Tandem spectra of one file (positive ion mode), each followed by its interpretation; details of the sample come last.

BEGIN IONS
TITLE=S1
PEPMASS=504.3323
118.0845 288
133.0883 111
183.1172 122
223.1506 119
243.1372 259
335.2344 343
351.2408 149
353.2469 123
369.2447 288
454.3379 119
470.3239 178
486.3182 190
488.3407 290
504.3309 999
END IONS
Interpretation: Ion formula probably C29H46NO6+. A better scan would help confirm this. Retention time: 271 s.

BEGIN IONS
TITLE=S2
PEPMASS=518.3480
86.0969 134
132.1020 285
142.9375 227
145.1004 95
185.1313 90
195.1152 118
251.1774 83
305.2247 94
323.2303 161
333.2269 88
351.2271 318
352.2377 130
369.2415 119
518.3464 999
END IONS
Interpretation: Ion formula probably C30H48NO6+. Retention time: 272 s.

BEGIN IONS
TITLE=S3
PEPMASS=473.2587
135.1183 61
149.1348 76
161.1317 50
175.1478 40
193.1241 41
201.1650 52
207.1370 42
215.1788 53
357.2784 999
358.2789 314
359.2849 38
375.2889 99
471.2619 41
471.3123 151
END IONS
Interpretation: Ion formula probably C24H41O7S+. A better scan would help confirm this. Much of the strong signal is not assigned to this ion. Retention time: 272 s.

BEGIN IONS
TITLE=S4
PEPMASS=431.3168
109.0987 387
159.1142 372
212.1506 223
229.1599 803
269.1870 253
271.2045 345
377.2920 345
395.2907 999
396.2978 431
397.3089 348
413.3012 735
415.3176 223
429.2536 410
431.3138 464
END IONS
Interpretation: No confident formula. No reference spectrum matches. Retention time: 273 s.

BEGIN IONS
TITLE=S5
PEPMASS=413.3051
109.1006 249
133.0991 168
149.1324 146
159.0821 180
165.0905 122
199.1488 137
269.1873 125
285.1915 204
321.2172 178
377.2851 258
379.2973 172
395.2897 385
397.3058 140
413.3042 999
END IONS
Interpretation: C27H41O3+; most likely C27H40O3 as [M+H]+. No structure assigned. Retention time: 273 s.

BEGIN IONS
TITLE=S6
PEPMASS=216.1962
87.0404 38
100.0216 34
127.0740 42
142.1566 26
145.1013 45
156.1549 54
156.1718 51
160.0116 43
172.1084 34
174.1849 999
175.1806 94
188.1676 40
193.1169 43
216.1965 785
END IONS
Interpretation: C12H26NO2+; most likely C12H25NO2 as [M+H]+. No structure assigned. A better scan would help confirm this. Retention time: 273 s.
Peak assignments: 216.1965 C12H26NO2+ (precursor) | 174.1849 C10H24NO+ loss of C2H2O

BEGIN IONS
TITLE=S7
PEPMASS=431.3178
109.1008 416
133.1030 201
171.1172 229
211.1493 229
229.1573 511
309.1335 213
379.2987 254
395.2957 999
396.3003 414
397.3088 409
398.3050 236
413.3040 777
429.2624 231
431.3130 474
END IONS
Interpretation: Precursor loses 2 H2O to 395.2957. By mass alone: 109.1008 C8H13+. No confident formula. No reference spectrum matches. Retention time: 273 s.

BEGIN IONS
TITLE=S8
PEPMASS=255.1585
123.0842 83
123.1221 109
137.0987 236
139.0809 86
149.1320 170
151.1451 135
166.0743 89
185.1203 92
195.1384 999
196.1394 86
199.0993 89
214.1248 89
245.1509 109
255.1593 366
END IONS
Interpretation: Ion formula probably C14H23O4+. A better scan would help confirm this. Retention time: 274 s.

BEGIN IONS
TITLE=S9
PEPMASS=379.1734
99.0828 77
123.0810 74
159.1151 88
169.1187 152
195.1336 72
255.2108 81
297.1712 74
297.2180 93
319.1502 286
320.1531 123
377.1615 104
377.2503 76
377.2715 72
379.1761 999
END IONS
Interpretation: Precursor loses C2H4O2 to 319.1502. No confident formula. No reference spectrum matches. Retention time: 275 s.

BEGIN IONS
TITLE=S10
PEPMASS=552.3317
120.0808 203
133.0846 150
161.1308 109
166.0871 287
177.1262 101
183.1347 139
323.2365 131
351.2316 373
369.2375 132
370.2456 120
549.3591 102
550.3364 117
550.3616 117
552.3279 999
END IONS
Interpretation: Ion formula probably C33H46NO6+. Retention time: 275 s.

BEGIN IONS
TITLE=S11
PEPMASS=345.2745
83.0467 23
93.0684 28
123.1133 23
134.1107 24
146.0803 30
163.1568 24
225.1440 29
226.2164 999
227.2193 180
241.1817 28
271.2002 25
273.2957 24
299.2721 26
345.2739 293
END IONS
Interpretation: Ion formula C18H37N2O4+; adduct and structure open. A better scan would help confirm this. Retention time: 279 s.
Candidates for C18H36N2O4 [M+H]+, with the chance of each: CCCCCCCCCCCC(=O)NCCN(CCO)CC(=O)O, p=12% | not listed, p=88%
Peak assignments: 345.2739 C18H37N2O4+ (precursor) | 226.2164 C14H28NO+ loss of C4H9NO3

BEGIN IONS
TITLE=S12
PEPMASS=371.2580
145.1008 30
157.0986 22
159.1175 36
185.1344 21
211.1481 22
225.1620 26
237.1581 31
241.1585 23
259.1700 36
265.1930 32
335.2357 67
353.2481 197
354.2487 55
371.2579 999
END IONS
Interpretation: Ion formula C24H35O3+; adduct and structure open. Retention time: 280 s.

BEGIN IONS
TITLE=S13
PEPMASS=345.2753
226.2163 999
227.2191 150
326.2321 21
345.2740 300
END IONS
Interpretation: C18H37N2O4+; most likely C18H36N2O4 as [M+H]+. No structure assigned. A better scan would help confirm this. Retention time: 280 s.
Candidates for C18H36N2O4 [M+H]+, with the chance of each: CCCCCCCCCCCC(=O)NCCN(CCO)CC(=O)O, p=41% | not listed, p=59%
Peak assignments: 345.2740 C18H37N2O4+ (precursor) | 226.2163 C14H28NO+ loss of C4H9NO3

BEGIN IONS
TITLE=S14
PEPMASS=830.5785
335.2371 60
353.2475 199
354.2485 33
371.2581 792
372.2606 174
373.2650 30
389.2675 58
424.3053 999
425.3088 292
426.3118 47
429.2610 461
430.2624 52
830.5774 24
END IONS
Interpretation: C48H80NO10+; most likely C24H38O5 as [2M+NH4]+. No structure assigned. This ion alone may not settle the call. Retention time: 281 s.
Peak assignments: 830.5774 C48H80NO10+ (precursor) | 429.2610 C26H37O5+ | 424.3053 C24H42NO5+ | 389.2675 C24H37O4+ | 371.2581 C24H35O3+ | 353.2475 C24H33O2+ | 335.2371 C24H31O+

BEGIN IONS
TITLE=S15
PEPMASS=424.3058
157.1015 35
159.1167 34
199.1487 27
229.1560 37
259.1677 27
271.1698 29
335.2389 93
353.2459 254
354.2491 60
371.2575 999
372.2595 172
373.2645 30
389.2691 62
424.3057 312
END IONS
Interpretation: C24H42NO5+; most likely C24H38O5 as [M+NH4]+. No structure assigned. Class: Steroids and steroid derivatives. A better scan would help confirm this. Retention time: 282 s.
Candidates for C24H38O5 [M+NH4]+, with the chance of each: 3-alpha-7-beta-12-keto, CC(CCC(=O)O)C1CCC2C3C(O)CC4CC(O)CCC4(C)C3CC(=O)C12C, p=23% | 7-Ketodeoxycholic acid, CC(CCC(=O)O)C1CCC2C3C(=O)CC4CC(O)CCC4(C)C3CC(O)C12C, p=12% | 3beta,7alpha,12alpha-Trihydroxychol-5-en-24-oic Acid, CC(CCC(=O)O)C1CCC2C3C(O)C=C4CC(O)CCC4(C)C3CC(O)C12C, p=6% | 3-Dehydrocholic acid, CC(CCC(=O)O)C1CCC2C3C(O)CC4CC(=O)CCC4(C)C3CC(O)C12C, p=6% | CC(CCC(=O)O)C1CCC2C3C(O)CC4CC(O)CCC4(C)C3C(=O)CC12C, p=4% | not listed, p=49%
Peak assignments: 424.3057 C24H42NO5+ (precursor) | 371.2575 C24H35O3+ loss of 2 H2O + NH3 | 353.2459 C24H33O2+ loss of H9NO3

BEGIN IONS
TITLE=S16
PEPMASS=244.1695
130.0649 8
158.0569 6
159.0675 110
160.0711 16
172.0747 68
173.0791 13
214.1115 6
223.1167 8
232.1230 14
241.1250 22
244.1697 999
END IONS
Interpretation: C16H22NO+; most likely C16H21NO as [M+H]+. No structure assigned. A better scan would help confirm this. Retention time: 282 s.
Candidates for C16H21NO [M+H]+, with the chance of each: HHQ, CCCCCCCc1cc(=O)c2ccccc2[nH]1, p=20% | 2-(5-methylhexyl)-1H-quinolin-4-one, CC(C)CCCCc1cc(=O)c2ccccc2[nH]1, p=4% | not listed, p=76%
Peak assignments: 244.1697 C16H22NO+ (precursor) | 172.0747 C11H10NO+ loss of C5H12 | 159.0675 C10H9NO+• | 130.0649 C9H8N+ loss of C7H14O

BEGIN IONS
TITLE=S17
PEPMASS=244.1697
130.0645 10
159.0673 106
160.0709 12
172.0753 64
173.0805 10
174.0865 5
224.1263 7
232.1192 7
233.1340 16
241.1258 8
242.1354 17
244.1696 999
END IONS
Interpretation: C16H22NO+; most likely C16H21NO as [M+H]+. No structure assigned. A better scan would help confirm this. Retention time: 283 s.
Candidates for C16H21NO [M+H]+, with the chance of each: HHQ, CCCCCCCc1cc(=O)c2ccccc2[nH]1, p=20% | 2-(5-methylhexyl)-1H-quinolin-4-one, CC(C)CCCCc1cc(=O)c2ccccc2[nH]1, p=4% | not listed, p=76%
Peak assignments: 244.1696 C16H22NO+ (precursor) | 172.0753 C11H10NO+ loss of C5H12 | 159.0673 C10H9NO+• | 130.0645 C9H8N+ loss of C7H14O

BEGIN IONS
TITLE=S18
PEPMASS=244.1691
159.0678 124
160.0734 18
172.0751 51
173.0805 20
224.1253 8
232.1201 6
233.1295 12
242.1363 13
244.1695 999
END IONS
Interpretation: C16H22NO+; most likely C16H21NO as [M+H]+. No structure assigned. A better scan would help confirm this. Retention time: 285 s.
Peak assignments: 244.1695 C16H22NO+ (precursor) | 172.0751 C11H10NO+ loss of C5H12 | 159.0678 C10H9NO+•

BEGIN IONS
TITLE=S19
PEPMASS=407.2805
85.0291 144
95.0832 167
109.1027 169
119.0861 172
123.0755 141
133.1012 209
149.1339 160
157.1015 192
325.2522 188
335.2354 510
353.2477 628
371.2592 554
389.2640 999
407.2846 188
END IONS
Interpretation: Ion formula probably C24H39O5+. Retention time: 286 s.

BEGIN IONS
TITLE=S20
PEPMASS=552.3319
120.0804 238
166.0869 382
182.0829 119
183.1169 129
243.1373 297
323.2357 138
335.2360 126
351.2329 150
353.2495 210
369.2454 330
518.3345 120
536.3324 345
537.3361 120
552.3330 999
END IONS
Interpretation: Ion formula probably C33H46NO6+. Retention time: 288 s.

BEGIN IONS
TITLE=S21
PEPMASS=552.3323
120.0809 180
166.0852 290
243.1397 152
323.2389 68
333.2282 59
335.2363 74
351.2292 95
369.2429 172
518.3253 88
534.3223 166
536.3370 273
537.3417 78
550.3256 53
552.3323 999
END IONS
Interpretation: Ion formula probably C33H46NO6+. Retention time: 288 s.

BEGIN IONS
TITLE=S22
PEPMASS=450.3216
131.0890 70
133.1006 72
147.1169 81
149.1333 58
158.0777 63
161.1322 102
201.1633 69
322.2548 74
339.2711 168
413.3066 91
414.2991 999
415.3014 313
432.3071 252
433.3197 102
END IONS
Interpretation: Likely Glycoursodeoxycholic acid, CC(CCC(=O)NCC(=O)O)C1CCC2C3C(O)CC4CC(O)CCC4(C)C3CCC12C or a close isomer (C26H43NO5, [M+H]+). Class: Steroids and steroid derivatives. A better scan would help confirm this. Retention time: 289 s.
Candidates for C26H43NO5 [M+H]+, with the chance of each: glycodeoxycholic acid, CC(CCC(=O)NCC(=O)O)C1CCC2C3CCC4CC(O)CCC4(C)C3CC(O)C12C, p=30% | Glycoursodeoxycholic acid, CC(CCC(=O)NCC(=O)O)C1CCC2C3C(O)CC4CC(O)CCC4(C)C3CCC12C, p=4% | Glycohyodeoxycholic acid, CC(CCC(=O)NCC(=O)O)C1CCC2C3CC(O)C4CC(O)CCC4(C)C3CCC12C, p=3% | not listed, p=63%
Peak assignments: 414.2991 C26H40NO3+ loss of 2 H2O | 201.1633 C15H21+ | 161.1322 C12H17+ | 147.1169 C11H15+ | 133.1006 C10H13+

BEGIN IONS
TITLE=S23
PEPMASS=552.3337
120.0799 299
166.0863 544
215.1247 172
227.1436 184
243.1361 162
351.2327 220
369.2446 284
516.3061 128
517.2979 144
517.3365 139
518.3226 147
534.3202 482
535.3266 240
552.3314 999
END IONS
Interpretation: Ion formula probably C33H46NO6+. A better scan would help confirm this. Retention time: 289 s.

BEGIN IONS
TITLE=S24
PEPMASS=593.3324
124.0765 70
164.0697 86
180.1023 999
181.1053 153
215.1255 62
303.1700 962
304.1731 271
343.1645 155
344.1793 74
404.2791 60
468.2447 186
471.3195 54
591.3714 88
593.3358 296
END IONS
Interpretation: C33H45N4O6+; most likely C33H44N4O6 as [M+H]+. No structure assigned. Retention time: 290 s.

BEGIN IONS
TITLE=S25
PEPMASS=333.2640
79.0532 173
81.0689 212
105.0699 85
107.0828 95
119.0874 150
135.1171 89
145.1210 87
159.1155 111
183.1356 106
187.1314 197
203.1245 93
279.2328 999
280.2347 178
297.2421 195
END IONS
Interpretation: Ion formula C18H37O5+; adduct and structure open. A better scan would help confirm this. Retention time: 290 s.

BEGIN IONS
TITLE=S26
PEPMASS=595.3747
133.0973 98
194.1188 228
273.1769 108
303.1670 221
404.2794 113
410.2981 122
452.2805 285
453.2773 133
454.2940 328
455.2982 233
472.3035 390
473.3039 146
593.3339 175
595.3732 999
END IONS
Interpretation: Ion formula C35H51N2O6+; adduct and structure open. A better scan would help confirm this. Retention time: 294 s.

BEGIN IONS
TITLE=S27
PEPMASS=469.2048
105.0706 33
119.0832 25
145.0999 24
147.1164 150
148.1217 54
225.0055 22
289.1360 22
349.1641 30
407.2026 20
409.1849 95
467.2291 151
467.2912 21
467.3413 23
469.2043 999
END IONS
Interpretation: Ion formula probably C21H34NaO10+. A better scan would help confirm this. Retention time: 295 s.
Peak assignments: 469.2043 C21H34NaO10+ (precursor) | 409.1849 C21H29O8+ loss of H5NaO2 | 407.2026 C20H32NaO7+ loss of CH2O3 | 349.1641 C19H25O6+ loss of C2H9NaO4 | 147.1164 C11H15+ | 145.0999 C11H13+

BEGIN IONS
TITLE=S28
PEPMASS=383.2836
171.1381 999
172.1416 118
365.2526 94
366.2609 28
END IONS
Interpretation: Ion formula probably C18H40NO7+. What was isolated is the M+1 isotope of that ion. Retention time: 296 s.

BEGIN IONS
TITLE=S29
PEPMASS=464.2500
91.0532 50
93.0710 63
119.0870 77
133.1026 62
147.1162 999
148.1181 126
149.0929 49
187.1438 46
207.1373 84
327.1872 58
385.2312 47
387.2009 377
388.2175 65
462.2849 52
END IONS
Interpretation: C21H38NO10+; most likely C21H34O10 as [M+NH4]+. No structure assigned. A better scan would help confirm this. Retention time: 296 s.
Peak assignments: 388.2175 C15H34NO10+ loss of C6H4 | 387.2009 C19H31O8+ loss of C2H7NO2 | 207.1373 C13H19O2+ | 147.1162 C11H15+ | 91.0532 C7H7+

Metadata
Species: Homo sapiens
MS platform: maXis impact HD
Study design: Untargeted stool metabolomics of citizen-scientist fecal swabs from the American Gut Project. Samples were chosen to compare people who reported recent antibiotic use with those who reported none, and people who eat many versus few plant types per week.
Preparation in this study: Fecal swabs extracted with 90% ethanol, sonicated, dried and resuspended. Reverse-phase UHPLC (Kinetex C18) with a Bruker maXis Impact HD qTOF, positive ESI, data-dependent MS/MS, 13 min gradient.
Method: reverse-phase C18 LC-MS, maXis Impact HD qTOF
Material: stool (fecal swab)
Extract: 90% ethanol-water
Title: American Gut Phase 1 - Metabolomics
Keywords: human, stool, fecal, metabolome
